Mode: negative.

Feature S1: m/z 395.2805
115.040 99 C5H7O3-
255.232 27
279.233 999 C18H31O2-
395.280 104 precursor
Annotation?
Tentative composition C23H39O5-. Collision energy 27.5.

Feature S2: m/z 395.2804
227.108 69
279.233 999 C18H31O2-
301.218 42 C20H29O2- loss of C3H10O3
345.244 74 C22H33O3- loss of CH6O2
351.234 130
363.254 141 C22H35O4- loss of CH4O
395.278 86 precursor
Identity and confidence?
Tentative composition C23H39O5-. Collision energy 27.5.

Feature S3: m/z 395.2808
59.014 19
104.039 15
116.928 20
140.876 11
178.878 11
208.883 13
259.170 14
277.183 19
293.214 15
309.208 546 C18H29O4- loss of C5H10O
390.661 14
395.281 999 precursor
Which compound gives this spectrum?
Tentative composition C23H39O5-. Collision energy 27.5.
Possible structures for C23H40O5 [M-H]- (probability): 11% CCCCC(O)C(C)(C)C=CC1C(O)CC(=O)C1CCCCCCC(=O)OC; 89% other

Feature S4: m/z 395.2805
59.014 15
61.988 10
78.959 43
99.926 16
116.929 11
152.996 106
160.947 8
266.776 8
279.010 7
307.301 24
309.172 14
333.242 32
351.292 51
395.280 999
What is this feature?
C23H39O5-; most likely C23H40O5 as [M-H]-. No structure assigned. Collision energy 27.5.

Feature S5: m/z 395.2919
58.030 40 C2H4NO-
59.014 70 C2H3O2-
61.988 17
96.960 61
101.010 8
119.087 26 C9H11-
280.264 30 C18H34NO-
292.264 24 C19H34NO-
333.292 162 C21H37N2O- loss of CH2O3
334.277 89
335.224 90 C20H31O4- loss of C2H8N2
377.283 11 C22H37N2O3- loss of H2O
378.266 78 C22H36NO4- loss of NH3
395.291 999 precursor
Identity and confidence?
Tentative composition C22H39N2O4-. Collision energy 27.5.

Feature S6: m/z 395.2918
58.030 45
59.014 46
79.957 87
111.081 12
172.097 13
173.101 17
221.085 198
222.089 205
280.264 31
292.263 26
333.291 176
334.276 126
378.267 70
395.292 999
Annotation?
Tentative composition C22H39N2O4-. Collision energy 27.5.

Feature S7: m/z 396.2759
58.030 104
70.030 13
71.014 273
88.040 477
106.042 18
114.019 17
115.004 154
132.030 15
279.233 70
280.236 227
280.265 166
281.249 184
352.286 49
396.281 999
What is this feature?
Mass differences fit CO2 to 352.286. Small ions: 115.004 C4H3O4-, 88.040 C3H6NO2-, 71.014 C3H3O2-, 58.030 C2H4NO-. Collision energy 27.5.

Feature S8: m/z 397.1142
57.034 43 C3H5O-
59.014 20
71.014 24
93.035 521 C6H5O-
99.045 59 C5H7O2-
111.045 65 C6H7O2-
137.024 999 C7H5O3-
149.025 77 C8H5O3-
155.035 58 C7H7O4-
161.046 23
164.048 170 C9H8O3-•
173.045 941 C7H9O5-
223.062 139 C11H11O5-
397.114 174 precursor
What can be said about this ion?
[M-H]- of C18H22O10; a weak lead is 4-Sinapoylquinic acid, COc1cc(C=CC(=O)OC2C(O)CC(O)(C(=O)O)CC2O)cc(OC)c1O or something close to it. Class: Organooxygen compounds. Collision energy 27.5.
Possible structures for C18H22O10 [M-H]- (probability): 30% 4-Sinapoylquinic acid, COc1cc(C=CC(=O)OC2C(O)CC(O)(C(=O)O)CC2O)cc(OC)c1O; 8% 3-O-sinapoylquinic acid, COc1cc(C=CC(=O)OC2CC(O)(C(=O)O)CC(O)C2O)cc(OC)c1O; 62% other

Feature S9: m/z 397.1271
78.959 427 O3P-
96.970 41 H2O4P-
152.996 999 C3H6O5P-
171.006 38
397.127 511 precursor
Identity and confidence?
Tentative composition C15H26O10P-. Class: Glycerophospholipids. Collision energy 27.5.

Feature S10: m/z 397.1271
78.959 814 O3P-
96.969 61 H2O4P-
152.996 999 C3H6O5P-
171.007 33
225.113 30
397.127 706 precursor
What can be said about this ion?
Tentative composition C15H26O10P-. Class: Glycerophospholipids. Collision energy 27.5.

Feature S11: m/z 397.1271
78.959 814 O3P-
96.969 61 H2O4P-
152.996 999 C3H6O5P-
171.007 33
225.113 30
397.127 706 precursor
What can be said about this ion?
Tentative composition C15H26O10P-. Class: Glycerophospholipids. Collision energy 27.5.

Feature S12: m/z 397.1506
59.014 37
71.014 41 C3H3O2-
101.024 39
113.024 30
135.045 300 C8H7O2-
136.053 35
137.024 34
161.046 64 C6H9O5-
164.048 50
173.046 33
173.097 85 C12H13O-
190.100 999 C12H14O2-•
191.108 334 C12H15O2-
397.150 220 precursor
What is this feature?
[M-H]- of C19H26O9; a weak lead is CC(C)=CCc1c(OC2OC(CO)C(O)C(O)C2O)ccc(O)c1CC(=O)O or something close to it. Class: Organooxygen compounds. Collision energy 27.5.
Possible structures for C19H26O9 [M-H]- (probability): 11% CC(C)=CCc1c(OC2OC(CO)C(O)C(O)C2O)ccc(O)c1CC(=O)O; 3% CC(C)=CCc1cc(OC2OC(CO)C(O)C(O)C2O)c(CC(=O)O)cc1O (in silico); 86% other

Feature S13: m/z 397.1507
71.014 20
78.959 53
135.045 198 C8H7O2-
136.053 21
152.996 45
161.046 33
164.048 43
190.100 999 C12H14O2-•
191.108 151 C12H15O2-
233.118 23
284.091 22
353.161 102 C18H25O7- loss of CO2
397.154 173 precursor
Which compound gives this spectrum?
[M-H]- of C19H26O9; a weak lead is CC(C)=CCc1c(OC2OC(CO)C(O)C(O)C2O)ccc(O)c1CC(=O)O or something close to it. Class: Organooxygen compounds. Collision energy 27.5.
Possible structures for C19H26O9 [M-H]- (probability): 11% CC(C)=CCc1c(OC2OC(CO)C(O)C(O)C2O)ccc(O)c1CC(=O)O; 3% CC(C)=CCc1cc(OC2OC(CO)C(O)C(O)C2O)c(CC(=O)O)cc1O (in silico); 86% other

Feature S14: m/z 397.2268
59.014 18 C2H3O2-
79.957 24
89.024 9
96.960 410 HO4S-
122.976 37 C2H3O4S-
397.227 999 precursor
Which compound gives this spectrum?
[M-H]- of C18H38O7S; a weak lead is 2-[2-(2-dodecoxyethoxy)ethoxy]ethyl hydrogen sulfate, CCCCCCCCCCCCOCCOCCOCCOS(=O)(=O)O or something close to it. Class: Organic sulfuric acids and derivatives. Collision energy 27.5.
Possible structures for C18H38O7S [M-H]- (probability): 59% 2-[2-(2-dodecoxyethoxy)ethoxy]ethyl hydrogen sulfate, CCCCCCCCCCCCOCCOCCOCCOS(=O)(=O)O; 41% other

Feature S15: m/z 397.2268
79.957 19
96.960 392 HO4S-
122.976 39 C2H3O4S-
397.227 999 precursor
What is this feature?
[M-H]- of C18H38O7S; a weak lead is 2-[2-(2-dodecoxyethoxy)ethoxy]ethyl hydrogen sulfate, CCCCCCCCCCCCOCCOCCOCCOS(=O)(=O)O or something close to it. Class: Organic sulfuric acids and derivatives. Collision energy 27.5.
Possible structures for C18H38O7S [M-H]- (probability): 59% 2-[2-(2-dodecoxyethoxy)ethoxy]ethyl hydrogen sulfate, CCCCCCCCCCCCOCCOCCOCCOS(=O)(=O)O; 41% other

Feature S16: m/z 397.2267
79.957 21
96.960 394 HO4S-
122.976 32 C2H3O4S-
152.996 19
397.227 999 precursor
Annotation?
[M-H]- of C18H38O7S; a weak lead is 2-[2-(2-dodecoxyethoxy)ethoxy]ethyl hydrogen sulfate, CCCCCCCCCCCCOCCOCCOCCOS(=O)(=O)O or something close to it. Class: Organic sulfuric acids and derivatives. Collision energy 27.5.
Possible structures for C18H38O7S [M-H]- (probability): 59% 2-[2-(2-dodecoxyethoxy)ethoxy]ethyl hydrogen sulfate, CCCCCCCCCCCCOCCOCCOCCOS(=O)(=O)O; 41% other

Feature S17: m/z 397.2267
79.957 21
96.960 394 HO4S-
122.976 32 C2H3O4S-
152.996 19
397.227 999 precursor
What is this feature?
[M-H]- of C18H38O7S; a weak lead is 2-[2-(2-dodecoxyethoxy)ethoxy]ethyl hydrogen sulfate, CCCCCCCCCCCCOCCOCCOCCOS(=O)(=O)O or something close to it. Class: Organic sulfuric acids and derivatives. Collision energy 27.5.
Possible structures for C18H38O7S [M-H]- (probability): 59% 2-[2-(2-dodecoxyethoxy)ethoxy]ethyl hydrogen sulfate, CCCCCCCCCCCCOCCOCCOCCOS(=O)(=O)O; 41% other

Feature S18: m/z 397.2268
79.957 25
96.960 404 HO4S-
122.976 33 C2H3O4S-
397.227 999 precursor
What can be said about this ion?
[M-H]- of C18H38O7S; a weak lead is 2-[2-(2-dodecoxyethoxy)ethoxy]ethyl hydrogen sulfate, CCCCCCCCCCCCOCCOCCOCCOS(=O)(=O)O or something close to it. Class: Organic sulfuric acids and derivatives. Collision energy 27.5.
Possible structures for C18H38O7S [M-H]- (probability): 59% 2-[2-(2-dodecoxyethoxy)ethoxy]ethyl hydrogen sulfate, CCCCCCCCCCCCOCCOCCOCCOS(=O)(=O)O; 41% other

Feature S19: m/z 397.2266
79.957 22
96.960 433 HO4S-
122.976 26 C2H3O4S-
152.996 11
397.227 999 precursor
Best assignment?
[M-H]- of C18H38O7S; a weak lead is 2-[2-(2-dodecoxyethoxy)ethoxy]ethyl hydrogen sulfate, CCCCCCCCCCCCOCCOCCOCCOS(=O)(=O)O or something close to it. Class: Organic sulfuric acids and derivatives. Collision energy 27.5.
Possible structures for C18H38O7S [M-H]- (probability): 59% 2-[2-(2-dodecoxyethoxy)ethoxy]ethyl hydrogen sulfate, CCCCCCCCCCCCOCCOCCOCCOS(=O)(=O)O; 41% other

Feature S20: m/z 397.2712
59.014 999 C2H3O2-
102.056 31
319.240 29
337.250 366 C19H33N2O3- loss of C2H4O2
Identity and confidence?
Tentative composition C21H37N2O5-. Collision energy 27.5.

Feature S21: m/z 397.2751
277.217 999 C18H29O2-
281.250 21
Best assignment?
C26H37O3-; most likely C26H38O3 as [M-H]-. No structure assigned. Collision energy 27.5.

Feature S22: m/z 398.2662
59.014 682 C2H3O2-
112.077 65 C6H10NO-
130.087 59 C6H12NO2-
207.151 31
224.177 52 C12H22N3O-
225.161 83 C12H21N2O2-
320.235 113 C18H30N3O2- loss of C2H6O3
338.245 999 C18H32N3O3- loss of C2H4O2
398.265 67 precursor
Which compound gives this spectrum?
Tentative composition C20H36N3O5-. Collision energy 27.5.

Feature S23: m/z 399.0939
59.014 249 C2H3O2-
72.993 546 C2HO3-
74.991 20
78.959 48
87.009 52 C3H3O3-
96.970 109
123.045 259 C7H7O2-
135.045 289 C8H7O2-
157.050 331 C7H9O4-
179.035 515 C9H7O4-
197.046 999 C9H9O5-
Best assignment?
Tentative composition C17H19O11-. Collision energy 27.5.

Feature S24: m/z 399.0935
57.034 210 C3H5O-
59.014 48 C2H3O2-
78.959 165
83.014 49 C4H3O2-
85.029 999 C4H5O2-
101.024 71 C4H5O3-
111.009 288 C5H3O3-
129.019 347 C5H5O4-
134.037 101 C8H6O2-•
171.006 113
193.051 107 C10H9O4-
205.035 318 C7H9O7-
223.046 172 C7H11O8-
399.090 107 precursor
Annotation?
[M-H]- of C17H20O11; a weak lead is COc1cc(C=CC(=O)OC(C(=O)O)C(O)C(OC)C(O)C(=O)O)ccc1O or something close to it. Collision energy 27.5.
Possible structures for C17H20O11 [M-H]- (probability): 23% COc1cc(C=CC(=O)OC(C(=O)O)C(O)C(OC)C(O)C(=O)O)ccc1O; 77% other

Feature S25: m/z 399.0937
205.986 230
221.009 999
236.033 338 C11H8O6-•
399.093 358 precursor
Which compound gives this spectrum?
Likely COc1c(OC2OC(CO)C(O)C(O)C2O)c(OC)c2oc(=O)ccc2c1O or a close isomer (C17H20O11, [M-H]-). Class: Coumarins and derivatives. Collision energy 27.5.
Possible structures for C17H20O11 [M-H]- (probability): 11% COc1c(O)c(OC)c2oc(=O)ccc2c1OC1OC(CO)C(O)C(O)C1O; 10% COc1c(OC2OC(CO)C(O)C(O)C2O)c(OC)c2oc(=O)ccc2c1O; 79% other

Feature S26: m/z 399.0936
205.986 237
221.009 999
236.033 391 C11H8O6-•
399.094 191 precursor
What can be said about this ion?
Likely COc1c(OC2OC(CO)C(O)C(O)C2O)c(OC)c2oc(=O)ccc2c1O or a close isomer (C17H20O11, [M-H]-). Class: Coumarins and derivatives. Collision energy 27.5.
Possible structures for C17H20O11 [M-H]- (probability): 11% COc1c(O)c(OC)c2oc(=O)ccc2c1OC1OC(CO)C(O)C(O)C1O; 10% COc1c(OC2OC(CO)C(O)C(O)C2O)c(OC)c2oc(=O)ccc2c1O; 79% other

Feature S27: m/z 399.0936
57.035 189 C3H5O-
71.014 51 C3H3O2-
83.014 91 C4H3O2-
85.029 999 C4H5O2-
101.024 59 C4H5O3-
111.009 299 C5H3O3-
129.019 370 C5H5O4-
134.037 136 C8H6O2-•
137.025 58 C7H5O3-
190.027 68
193.051 113 C10H9O4-
205.035 263 C7H9O7-
205.051 86 C11H9O4-
223.046 182 C7H11O8-
What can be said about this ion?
[M-H]- of C17H20O11; a weak lead is COc1cc(C=CC(=O)OC(C(=O)O)C(O)C(OC)C(O)C(=O)O)ccc1O or something close to it. Collision energy 27.5.
Possible structures for C17H20O11 [M-H]- (probability): 23% COc1cc(C=CC(=O)OC(C(=O)O)C(O)C(OC)C(O)C(=O)O)ccc1O; 77% other

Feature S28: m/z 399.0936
57.035 189 C3H5O-
71.014 51 C3H3O2-
83.014 91 C4H3O2-
85.029 999 C4H5O2-
101.024 59 C4H5O3-
111.009 299 C5H3O3-
129.019 370 C5H5O4-
134.037 136 C8H6O2-•
137.025 58 C7H5O3-
190.027 68
193.051 113 C10H9O4-
205.035 263 C7H9O7-
205.051 86 C11H9O4-
223.046 182 C7H11O8-
Best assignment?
[M-H]- of C17H20O11; a weak lead is COc1cc(C=CC(=O)OC(C(=O)O)C(O)C(OC)C(O)C(=O)O)ccc1O or something close to it. Collision energy 27.5.
Possible structures for C17H20O11 [M-H]- (probability): 23% COc1cc(C=CC(=O)OC(C(=O)O)C(O)C(OC)C(O)C(=O)O)ccc1O; 77% other

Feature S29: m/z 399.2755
71.014 685 C3H3O2-
115.004 170 C4H3O4-
283.264 999 C18H35O2-
399.276 49 precursor
What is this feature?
C22H39O6-; most likely C22H40O6 as [M-H]-. No structure assigned. Collision energy 27.5.

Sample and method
Species named by the depositors: Coptis chinensis
Mass spectrometer: Q Exactive
Title: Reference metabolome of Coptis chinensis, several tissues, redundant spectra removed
